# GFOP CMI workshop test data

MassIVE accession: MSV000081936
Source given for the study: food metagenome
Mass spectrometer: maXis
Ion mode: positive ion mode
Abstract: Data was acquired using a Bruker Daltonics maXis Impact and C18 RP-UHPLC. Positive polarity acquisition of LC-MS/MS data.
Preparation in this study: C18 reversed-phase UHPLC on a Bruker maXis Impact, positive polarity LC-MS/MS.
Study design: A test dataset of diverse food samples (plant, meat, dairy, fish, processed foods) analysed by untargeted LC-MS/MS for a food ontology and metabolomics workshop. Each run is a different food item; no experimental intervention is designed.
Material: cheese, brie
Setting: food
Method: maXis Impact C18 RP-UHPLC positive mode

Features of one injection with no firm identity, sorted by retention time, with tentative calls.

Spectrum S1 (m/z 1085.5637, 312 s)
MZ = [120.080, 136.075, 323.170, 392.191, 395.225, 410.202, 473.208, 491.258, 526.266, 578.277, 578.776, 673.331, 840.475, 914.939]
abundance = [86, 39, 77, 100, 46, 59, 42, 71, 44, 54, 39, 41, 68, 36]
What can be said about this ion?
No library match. No formula scored well. Fragments with one fitting formula: 120.080 C8H10N+. Often a marker: 120.080 (phenylalanine immonium); isomers are possible.

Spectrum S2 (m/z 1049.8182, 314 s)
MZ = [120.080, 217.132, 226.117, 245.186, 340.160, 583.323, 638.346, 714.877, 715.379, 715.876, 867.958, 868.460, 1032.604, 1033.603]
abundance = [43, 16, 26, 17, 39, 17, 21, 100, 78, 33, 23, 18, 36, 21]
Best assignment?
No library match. No formula scored well. Fragments with one fitting formula: 120.080 C8H10N+. Often a marker: 120.080 (phenylalanine immonium); isomers are possible.

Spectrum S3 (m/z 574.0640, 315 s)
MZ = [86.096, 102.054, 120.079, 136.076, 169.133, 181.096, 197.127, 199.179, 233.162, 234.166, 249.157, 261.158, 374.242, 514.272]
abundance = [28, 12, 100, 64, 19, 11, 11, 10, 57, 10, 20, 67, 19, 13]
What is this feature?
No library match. No formula scored well. Fragments with one fitting formula: 86.096 C5H12N+. Often a marker: 86.096 (leucine or isoleucine immonium); isomers are possible.

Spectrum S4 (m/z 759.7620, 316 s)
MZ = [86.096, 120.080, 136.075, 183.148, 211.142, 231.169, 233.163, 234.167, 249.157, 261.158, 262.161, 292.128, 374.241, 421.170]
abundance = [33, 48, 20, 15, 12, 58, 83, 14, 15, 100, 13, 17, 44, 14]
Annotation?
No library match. No formula scored well. Fragments with one fitting formula: 120.080 C8H10N+, 86.096 C5H12N+. Often a marker: 120.080 (phenylalanine immonium), 86.096 (leucine or isoleucine immonium); isomers are possible.

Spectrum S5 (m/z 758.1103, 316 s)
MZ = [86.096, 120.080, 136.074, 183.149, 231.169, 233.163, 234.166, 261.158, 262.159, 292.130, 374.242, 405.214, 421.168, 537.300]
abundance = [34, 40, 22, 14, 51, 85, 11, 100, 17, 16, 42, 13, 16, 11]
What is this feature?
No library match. No formula scored well. Fragments with one fitting formula: 120.080 C8H10N+, 86.096 C5H12N+. Often a marker: 120.080 (phenylalanine immonium), 86.096 (leucine or isoleucine immonium); isomers are possible.

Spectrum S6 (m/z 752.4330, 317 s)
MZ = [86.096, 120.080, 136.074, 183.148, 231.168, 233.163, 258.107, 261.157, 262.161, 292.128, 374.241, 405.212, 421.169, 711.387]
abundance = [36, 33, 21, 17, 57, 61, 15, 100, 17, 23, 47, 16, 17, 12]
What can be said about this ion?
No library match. No formula scored well. Fragments with one fitting formula: 120.080 C8H10N+, 86.096 C5H12N+. Often a marker: 120.080 (phenylalanine immonium), 86.096 (leucine or isoleucine immonium); isomers are possible.

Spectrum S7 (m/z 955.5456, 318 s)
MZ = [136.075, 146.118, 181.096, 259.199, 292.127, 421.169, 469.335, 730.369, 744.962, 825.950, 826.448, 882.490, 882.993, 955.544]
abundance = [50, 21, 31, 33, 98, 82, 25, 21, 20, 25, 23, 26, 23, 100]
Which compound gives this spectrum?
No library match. No formula scored well. Fragments with one fitting formula: 146.118 C7H16NO2+.

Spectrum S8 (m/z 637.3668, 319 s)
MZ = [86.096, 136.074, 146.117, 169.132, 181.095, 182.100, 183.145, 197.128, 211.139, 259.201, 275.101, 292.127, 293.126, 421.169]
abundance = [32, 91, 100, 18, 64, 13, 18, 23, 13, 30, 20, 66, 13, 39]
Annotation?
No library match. No formula scored well. Fragments with one fitting formula: 86.096 C5H12N+. Often a marker: 86.096 (leucine or isoleucine immonium); isomers are possible.

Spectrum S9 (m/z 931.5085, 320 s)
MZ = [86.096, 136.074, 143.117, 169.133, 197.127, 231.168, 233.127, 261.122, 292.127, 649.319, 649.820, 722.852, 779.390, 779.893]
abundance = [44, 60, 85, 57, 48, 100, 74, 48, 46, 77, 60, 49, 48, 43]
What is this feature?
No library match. No formula scored well. Fragments with one fitting formula: 86.096 C5H12N+. Often a marker: 86.096 (leucine or isoleucine immonium); isomers are possible.

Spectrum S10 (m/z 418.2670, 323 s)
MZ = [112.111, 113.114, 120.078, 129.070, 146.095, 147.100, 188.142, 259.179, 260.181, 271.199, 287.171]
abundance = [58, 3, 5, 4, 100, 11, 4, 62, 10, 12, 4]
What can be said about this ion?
Ion formula probably C23H36N3O4+.
Peak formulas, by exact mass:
  m/z 112.111 C7H14N+
  m/z 146.095 C10H12N+
  m/z 259.179 C16H23N2O+

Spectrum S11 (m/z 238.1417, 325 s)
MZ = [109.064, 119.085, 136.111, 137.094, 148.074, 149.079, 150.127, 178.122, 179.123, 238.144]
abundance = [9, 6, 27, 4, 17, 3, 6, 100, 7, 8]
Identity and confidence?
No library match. No formula scored well. Fragments with one fitting formula: 150.127 C10H16N+, 119.085 C9H11+.

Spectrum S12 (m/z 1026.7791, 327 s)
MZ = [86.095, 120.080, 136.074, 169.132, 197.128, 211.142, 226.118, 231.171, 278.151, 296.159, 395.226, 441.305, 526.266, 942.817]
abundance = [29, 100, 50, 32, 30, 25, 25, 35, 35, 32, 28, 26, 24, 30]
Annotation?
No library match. No formula scored well. Fragments with one fitting formula: 120.080 C8H10N+. Often a marker: 120.080 (phenylalanine immonium); isomers are possible.

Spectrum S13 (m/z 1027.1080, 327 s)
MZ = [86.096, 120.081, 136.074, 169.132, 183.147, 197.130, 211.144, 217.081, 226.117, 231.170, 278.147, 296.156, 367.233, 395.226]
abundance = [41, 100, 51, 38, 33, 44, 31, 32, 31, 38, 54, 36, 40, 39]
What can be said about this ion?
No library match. No formula scored well. Fragments with one fitting formula: 120.081 C8H10N+, 86.096 C5H12N+. Often a marker: 120.081 (phenylalanine immonium), 86.096 (leucine or isoleucine immonium); isomers are possible.

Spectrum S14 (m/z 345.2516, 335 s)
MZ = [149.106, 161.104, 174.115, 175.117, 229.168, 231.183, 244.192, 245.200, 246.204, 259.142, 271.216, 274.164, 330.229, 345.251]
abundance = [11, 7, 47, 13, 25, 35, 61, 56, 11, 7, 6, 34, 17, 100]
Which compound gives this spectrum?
Ion C21H33N2O2+, likely [M+H]+ of C21H32N2O2; structure open.
Peak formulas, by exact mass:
  m/z 174.115 C11H14N2+•
  m/z 229.168 C15H21N2+
  m/z 244.192 C16H24N2+•
  m/z 245.200 C16H25N2+
  m/z 271.216 C18H27N2+ (loss of C3H6O2)
  m/z 330.229 C20H30N2O2+•
  m/z 345.251 C21H33N2O2+ (precursor)

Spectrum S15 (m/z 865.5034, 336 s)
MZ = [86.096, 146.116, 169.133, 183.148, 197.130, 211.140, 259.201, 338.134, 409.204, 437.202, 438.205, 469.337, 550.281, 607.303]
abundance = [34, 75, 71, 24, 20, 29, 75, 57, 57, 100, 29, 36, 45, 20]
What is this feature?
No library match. No formula scored well. Fragments with one fitting formula: 86.096 C5H12N+. Often a marker: 86.096 (leucine or isoleucine immonium); isomers are possible.
